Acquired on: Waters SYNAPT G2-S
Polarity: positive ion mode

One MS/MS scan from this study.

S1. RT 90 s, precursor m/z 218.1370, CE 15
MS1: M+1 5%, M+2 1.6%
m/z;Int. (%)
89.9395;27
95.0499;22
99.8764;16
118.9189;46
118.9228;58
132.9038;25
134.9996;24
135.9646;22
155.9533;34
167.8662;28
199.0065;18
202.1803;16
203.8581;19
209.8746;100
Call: Best ion formula, uncertain: C10H20NO4+. This scan alone may not settle the call. Much of the strong signal is not assigned to this ion.
